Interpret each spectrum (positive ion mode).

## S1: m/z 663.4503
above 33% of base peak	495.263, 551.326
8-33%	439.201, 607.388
[M+H]+ of C42H63O4P; probably Tris(2,4-di-tert-butylphenyl)phosphate, CC(C)(C)c1ccc(OP(=O)(Oc2ccc(C(C)(C)C)cc2C(C)(C)C)Oc2ccc(C(C)(C)C)cc2C(C)(C)C)c(C(C)(C)C)c1 or a near isomer. Likely class: Organic phosphoric acids and derivatives. Confidence 0.75. Observed at 85.6 min.
Possible structures for C42H63O4P [M+H]+ (probability): Tris(2,4-di-tert-butylphenyl)phosphate, CC(C)(C)c1ccc(OP(=O)(Oc2ccc(C(C)(C)C)cc2C(C)(C)C)Oc2ccc(C(C)(C)C)cc2C(C)(C)C)c(C(C)(C)C)c1 (0.43); tris(3,5-ditert-butylphenyl) phosphate, CC(C)(C)c1cc(OP(=O)(Oc2cc(C(C)(C)C)cc(C(C)(C)C)c2)Oc2cc(C(C)(C)C)cc(C(C)(C)C)c2)cc(C(C)(C)C)c1 (0.04); none of these (0.53)
Fragment ions: 607.388 C38H56O4P+ (loss of C4H8); 551.326 C34H48O4P+; 495.263 C30H40O4P+; 439.201 C26H32O4P+

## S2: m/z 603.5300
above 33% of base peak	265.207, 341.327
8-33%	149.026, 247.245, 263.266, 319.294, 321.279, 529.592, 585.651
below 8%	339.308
The ion is C39H71O4+. This scan alone may not settle the call. Some main peaks are unassigned, so the spectrum may be mixed. Observed at 85.6 min.

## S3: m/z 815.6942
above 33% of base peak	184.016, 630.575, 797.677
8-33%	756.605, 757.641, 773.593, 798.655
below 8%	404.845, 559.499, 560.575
A weak lead: SM 42:1;O2, C47H96N2O6P, [M]+. Confidence 0.56. Observed at 85.7 min.
Fragment ions: 757.641 C45H90O6P+ (loss of C2H6N2); 560.575 C38H74NO+; 184.016 C7H7NO3P+

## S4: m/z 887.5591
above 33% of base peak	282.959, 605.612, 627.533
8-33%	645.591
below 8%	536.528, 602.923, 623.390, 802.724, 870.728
Ion formula probably C47H84O13P+. This scan alone may not settle the call. Observed at 85.7 min.

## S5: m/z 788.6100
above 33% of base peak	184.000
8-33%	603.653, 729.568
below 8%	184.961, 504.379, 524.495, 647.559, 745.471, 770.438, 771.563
A weak lead: PC 36:1, C44H86NO8P, [M+H]+. This scan alone may not settle the call. Confidence 0.64. Observed at 85.8 min.
Fragment ions: 647.559 C41H75O5+; 184.000 C3H7NO6P+

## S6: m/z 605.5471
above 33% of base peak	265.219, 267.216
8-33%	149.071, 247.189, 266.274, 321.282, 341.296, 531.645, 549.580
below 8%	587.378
The ion is C39H73O4+. This scan alone may not settle the call. Observed at 86.1 min.

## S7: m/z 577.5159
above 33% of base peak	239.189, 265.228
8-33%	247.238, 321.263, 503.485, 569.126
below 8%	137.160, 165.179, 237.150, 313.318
Ion formula probably C37H69O4+. Some main peaks are unassigned, so the spectrum may be mixed. Observed at 86.2 min.

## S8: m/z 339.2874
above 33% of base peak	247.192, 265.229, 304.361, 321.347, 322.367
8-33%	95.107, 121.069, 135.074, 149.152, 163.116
The ion is C21H39O3+. This scan alone may not settle the call. Some main peaks are unassigned, so the spectrum may be mixed. Observed at 86.3 min.

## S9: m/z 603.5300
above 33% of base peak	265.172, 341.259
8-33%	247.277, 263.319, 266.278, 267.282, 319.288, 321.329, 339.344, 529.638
The ion is C39H71O4+. This scan alone may not settle the call. Some main peaks are unassigned, so the spectrum may be mixed. Observed at 86.7 min.

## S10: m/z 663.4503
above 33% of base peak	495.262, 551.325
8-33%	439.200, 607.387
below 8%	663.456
[M+H]+ of C42H63O4P; probably Tris(2,4-di-tert-butylphenyl)phosphate, CC(C)(C)c1ccc(OP(=O)(Oc2ccc(C(C)(C)C)cc2C(C)(C)C)Oc2ccc(C(C)(C)C)cc2C(C)(C)C)c(C(C)(C)C)c1 or a near isomer. Likely class: Organic phosphoric acids and derivatives. Confidence 0.75. Observed at 86.7 min.
Possible structures for C42H63O4P [M+H]+ (probability): Tris(2,4-di-tert-butylphenyl)phosphate, CC(C)(C)c1ccc(OP(=O)(Oc2ccc(C(C)(C)C)cc2C(C)(C)C)Oc2ccc(C(C)(C)C)cc2C(C)(C)C)c(C(C)(C)C)c1 (0.43); tris(3,5-ditert-butylphenyl) phosphate, CC(C)(C)c1cc(OP(=O)(Oc2cc(C(C)(C)C)cc(C(C)(C)C)c2)Oc2cc(C(C)(C)C)cc(C(C)(C)C)c2)cc(C(C)(C)C)c1 (0.04); none of these (0.53)
Fragment ions: 663.456 C42H64O4P+ (precursor); 607.387 C38H56O4P+ (loss of C4H8); 551.325 C34H48O4P+; 495.262 C30H40O4P+; 439.200 C26H32O4P+

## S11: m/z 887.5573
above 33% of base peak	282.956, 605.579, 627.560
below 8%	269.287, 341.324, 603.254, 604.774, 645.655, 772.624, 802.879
Ion formula probably C47H84O13P+. This scan alone may not settle the call. Observed at 86.8 min.

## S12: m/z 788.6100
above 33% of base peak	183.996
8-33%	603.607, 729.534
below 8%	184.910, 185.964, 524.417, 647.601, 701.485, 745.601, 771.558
Ion formula probably C44H87NO8P+. This scan alone may not settle the call. Observed at 86.8 min.

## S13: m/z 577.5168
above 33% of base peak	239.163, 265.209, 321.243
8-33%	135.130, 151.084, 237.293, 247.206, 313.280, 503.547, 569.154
Ion formula probably C37H69O4+. This scan alone may not settle the call. Observed at 87.2 min.

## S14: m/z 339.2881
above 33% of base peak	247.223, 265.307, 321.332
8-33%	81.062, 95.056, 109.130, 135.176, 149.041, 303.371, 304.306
The ion is C21H39O3+. This scan alone may not settle the call. Some main peaks are unassigned, so the spectrum may be mixed. Observed at 87.4 min.

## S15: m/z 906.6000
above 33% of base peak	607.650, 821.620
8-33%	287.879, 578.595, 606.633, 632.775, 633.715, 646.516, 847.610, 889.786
Ion formula probably C47H89NO13P+. Another ion of the same compound would help confirm this. Observed at 87.4 min.

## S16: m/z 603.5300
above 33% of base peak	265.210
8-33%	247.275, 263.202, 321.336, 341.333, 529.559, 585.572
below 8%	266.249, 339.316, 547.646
The ion is C39H71O4+. This scan alone may not settle the call. Some main peaks are unassigned, so the spectrum may be mixed. Observed at 87.7 min.

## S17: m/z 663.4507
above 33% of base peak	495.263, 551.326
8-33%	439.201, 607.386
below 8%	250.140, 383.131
[M+H]+ of C42H63O4P; probably Tris(2,4-di-tert-butylphenyl)phosphate, CC(C)(C)c1ccc(OP(=O)(Oc2ccc(C(C)(C)C)cc2C(C)(C)C)Oc2ccc(C(C)(C)C)cc2C(C)(C)C)c(C(C)(C)C)c1 or a near isomer. Confidence 0.75. Observed at 87.8 min.
Possible structures for C42H63O4P [M+H]+ (probability): Tris(2,4-di-tert-butylphenyl)phosphate, CC(C)(C)c1ccc(OP(=O)(Oc2ccc(C(C)(C)C)cc2C(C)(C)C)Oc2ccc(C(C)(C)C)cc2C(C)(C)C)c(C(C)(C)C)c1 (0.43); tris(3,5-ditert-butylphenyl) phosphate, CC(C)(C)c1cc(OP(=O)(Oc2cc(C(C)(C)C)cc(C(C)(C)C)c2)Oc2cc(C(C)(C)C)cc(C(C)(C)C)c2)cc(C(C)(C)C)c1 (0.04); none of these (0.53)
Fragment ions: 551.326 C34H48O4P+; 495.263 C30H40O4P+; 439.201 C26H32O4P+

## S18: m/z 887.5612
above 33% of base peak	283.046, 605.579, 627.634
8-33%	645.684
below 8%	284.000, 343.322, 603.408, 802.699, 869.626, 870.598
Ion formula probably C47H84O13P+. This scan alone may not settle the call. Observed at 87.9 min.

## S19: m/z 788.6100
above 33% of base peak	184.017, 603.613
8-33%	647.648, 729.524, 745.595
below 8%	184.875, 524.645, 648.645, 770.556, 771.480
Ion formula probably C44H87NO8P+. This scan alone may not settle the call. Observed at 87.9 min.

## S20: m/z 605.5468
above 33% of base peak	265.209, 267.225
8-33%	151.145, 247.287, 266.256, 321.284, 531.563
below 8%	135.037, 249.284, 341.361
The ion is C39H73O4+. This scan alone may not settle the call. Some main peaks are unassigned, so the spectrum may be mixed. Observed at 88.3 min.

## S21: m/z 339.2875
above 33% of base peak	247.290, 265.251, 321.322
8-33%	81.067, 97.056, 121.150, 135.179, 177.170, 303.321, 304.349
Ion C21H39O3+, likely [M+H]+ of C21H38O3; structure open. Some main peaks are unassigned, so the spectrum may be mixed. Observed at 88.5 min.

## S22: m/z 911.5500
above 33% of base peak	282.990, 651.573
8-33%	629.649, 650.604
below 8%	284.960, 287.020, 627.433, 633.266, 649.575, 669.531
Ion formula probably C49H82O13P+. The selected precursor is its M+2 isotope peak. Observed at 88.6 min.

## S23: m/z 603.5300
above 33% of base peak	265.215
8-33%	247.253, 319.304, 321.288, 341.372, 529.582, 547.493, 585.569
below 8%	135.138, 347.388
Ion C39H71O4+, likely [M+H-H2O]+ of C39H72O5; structure open. Likely class: Glycerolipids. This scan alone may not settle the call. Confidence 0.90. Observed at 88.8 min.
Fragment ions: 265.215 C17H29O2+

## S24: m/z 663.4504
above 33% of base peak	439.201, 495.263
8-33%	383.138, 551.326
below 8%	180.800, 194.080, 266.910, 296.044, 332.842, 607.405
[M+H]+ of C42H63O4P; probably Tris(2,4-di-tert-butylphenyl)phosphate, CC(C)(C)c1ccc(OP(=O)(Oc2ccc(C(C)(C)C)cc2C(C)(C)C)Oc2ccc(C(C)(C)C)cc2C(C)(C)C)c(C(C)(C)C)c1 or a near isomer. Likely class: Organic phosphoric acids and derivatives. Confidence 0.82. Observed at 88.8 min.
Possible structures for C42H63O4P [M+H]+ (probability): Tris(2,4-di-tert-butylphenyl)phosphate, CC(C)(C)c1ccc(OP(=O)(Oc2ccc(C(C)(C)C)cc2C(C)(C)C)Oc2ccc(C(C)(C)C)cc2C(C)(C)C)c(C(C)(C)C)c1 (0.43); tris(3,5-ditert-butylphenyl) phosphate, CC(C)(C)c1cc(OP(=O)(Oc2cc(C(C)(C)C)cc(C(C)(C)C)c2)Oc2cc(C(C)(C)C)cc(C(C)(C)C)c2)cc(C(C)(C)C)c1 (0.03); none of these (0.54)
Fragment ions: 551.326 C34H48O4P+; 495.263 C30H40O4P+; 439.201 C26H32O4P+; 383.138 C22H24O4P+

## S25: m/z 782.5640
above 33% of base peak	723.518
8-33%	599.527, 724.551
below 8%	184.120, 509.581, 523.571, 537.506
Probably PC 36:4, C44H80NO8P, as [M+H]+. This scan alone may not settle the call. Confidence 0.81. Observed at 88.9 min.
Fragment ions: 723.518 C41H74NO7P+•

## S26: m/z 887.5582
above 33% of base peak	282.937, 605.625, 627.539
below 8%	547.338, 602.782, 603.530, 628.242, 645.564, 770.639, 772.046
Ion formula probably C47H84O13P+. Observed at 89.0 min.

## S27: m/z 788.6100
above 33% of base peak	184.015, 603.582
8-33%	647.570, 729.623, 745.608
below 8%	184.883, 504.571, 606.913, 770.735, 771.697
A weak lead: PC 36:1, C44H86NO8P, [M+H]+. This scan alone may not settle the call. Confidence 0.52. Observed at 89.0 min.
Fragment ions: 745.608 C43H86O7P+ (loss of HNCO); 647.570 C38H80O5P+; 603.582 C37H80O3P+; 184.015 C7H7NO3P+

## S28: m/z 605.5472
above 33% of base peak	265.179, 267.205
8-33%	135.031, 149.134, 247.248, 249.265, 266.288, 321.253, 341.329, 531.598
Ion formula probably C39H73O4+. Observed at 89.4 min.

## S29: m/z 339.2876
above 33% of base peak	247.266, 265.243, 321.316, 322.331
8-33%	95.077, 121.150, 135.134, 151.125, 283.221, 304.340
The ion is C21H39O3+. This scan alone may not settle the call. Some main peaks are unassigned, so the spectrum may be mixed. Observed at 89.6 min.

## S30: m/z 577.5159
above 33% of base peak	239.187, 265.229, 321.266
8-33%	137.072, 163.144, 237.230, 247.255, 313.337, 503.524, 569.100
The ion is C37H69O4+. This scan alone may not settle the call. Some main peaks are unassigned, so the spectrum may be mixed. Observed at 89.7 min.

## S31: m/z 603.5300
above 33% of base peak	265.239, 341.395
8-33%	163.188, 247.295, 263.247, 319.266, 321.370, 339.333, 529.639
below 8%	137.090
The ion is C39H71O4+. This scan alone may not settle the call. Some main peaks are unassigned, so the spectrum may be mixed. Observed at 89.9 min.

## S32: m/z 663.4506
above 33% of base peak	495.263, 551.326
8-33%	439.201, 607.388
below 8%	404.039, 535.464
[M+H]+ of C42H63O4P; probably Tris(2,4-di-tert-butylphenyl)phosphate, CC(C)(C)c1ccc(OP(=O)(Oc2ccc(C(C)(C)C)cc2C(C)(C)C)Oc2ccc(C(C)(C)C)cc2C(C)(C)C)c(C(C)(C)C)c1 or a near isomer. Likely class: Organic phosphoric acids and derivatives. Confidence 0.75. Observed at 90.0 min.
Possible structures for C42H63O4P [M+H]+ (probability): Tris(2,4-di-tert-butylphenyl)phosphate, CC(C)(C)c1ccc(OP(=O)(Oc2ccc(C(C)(C)C)cc2C(C)(C)C)Oc2ccc(C(C)(C)C)cc2C(C)(C)C)c(C(C)(C)C)c1 (0.43); tris(3,5-ditert-butylphenyl) phosphate, CC(C)(C)c1cc(OP(=O)(Oc2cc(C(C)(C)C)cc(C(C)(C)C)c2)Oc2cc(C(C)(C)C)cc(C(C)(C)C)c2)cc(C(C)(C)C)c1 (0.04); none of these (0.53)
Fragment ions: 607.388 C38H56O4P+ (loss of C4H8); 551.326 C34H48O4P+; 495.263 C30H40O4P+; 439.201 C26H32O4P+

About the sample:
Source: Homo sapiens
Instrument: LTQ Orbitrap Velos
Preparation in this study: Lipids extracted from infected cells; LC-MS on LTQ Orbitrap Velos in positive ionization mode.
Treatment: mock infection
Strain: 2B4
Dose: MOI 5
Material: cells
Time: 72 h post-infection
Method: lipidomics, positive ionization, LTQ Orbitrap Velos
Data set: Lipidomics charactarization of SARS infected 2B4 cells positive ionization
